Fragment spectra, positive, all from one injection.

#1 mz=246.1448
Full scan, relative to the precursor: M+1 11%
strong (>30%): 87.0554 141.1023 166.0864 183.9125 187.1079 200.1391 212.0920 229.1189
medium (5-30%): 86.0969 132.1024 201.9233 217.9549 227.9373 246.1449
C10H20N3O4+; most likely C10H19N3O4 as [M+H]+. No structure assigned. Likely class: Carboxylic acids and derivatives. Retention time: 199 s. Collision energy 32.
Fragment ions: 246.1449 = C10H20N3O4+ (precursor); 229.1189 = C10H17N2O4+ (loss of NH3); 200.1391 = C9H18N3O2+ (loss of CH2O2); 187.1079 = C8H15N2O3+ (loss of C2H5NO); 166.0864 = C9H12NO2+ (loss of CH8N2O2); 141.1023 = C7H13N2O+ (loss of C3H7NO3); 132.1024 = C6H14NO2+ (loss of C4H6N2O2); 87.0554 = C3H7N2O+ (loss of C7H13NO3); 86.0969 = C5H12N+ (loss of C5H8N2O4)
Candidates for C10H19N3O4 [M+H]+, with the chance of each: Asparaginyl-Isoleucine, CCC(C)C(NC(=O)C(N)CC(N)=O)C(=O)O 0.18; Asn-Leu, CC(C)CC(NC(=O)C(N)CC(N)=O)C(=O)O 0.04; other 0.78

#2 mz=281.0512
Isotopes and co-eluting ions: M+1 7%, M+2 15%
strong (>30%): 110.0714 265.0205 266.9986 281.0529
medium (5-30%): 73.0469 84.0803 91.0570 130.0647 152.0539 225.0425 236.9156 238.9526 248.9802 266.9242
Likely siloxane background ion. This scan alone may not settle the call. Retention time: 199 s. Collision energy 32.

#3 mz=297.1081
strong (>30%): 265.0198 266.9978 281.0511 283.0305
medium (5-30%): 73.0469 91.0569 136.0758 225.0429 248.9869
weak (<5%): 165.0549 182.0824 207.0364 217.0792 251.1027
Likely siloxane background ion. The spectrum may be mixed. Retention time: 199 s. Collision energy 32.

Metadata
Species: Homo sapiens
Instrument: Thermo Q Exactive HF-X Orbitrap
Study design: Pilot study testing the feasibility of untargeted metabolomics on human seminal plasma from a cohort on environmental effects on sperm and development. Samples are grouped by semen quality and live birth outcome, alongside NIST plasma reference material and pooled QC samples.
Material: seminal plasma
Clinical group: low semen quality
Birth outcome: Not-live birth
Sample: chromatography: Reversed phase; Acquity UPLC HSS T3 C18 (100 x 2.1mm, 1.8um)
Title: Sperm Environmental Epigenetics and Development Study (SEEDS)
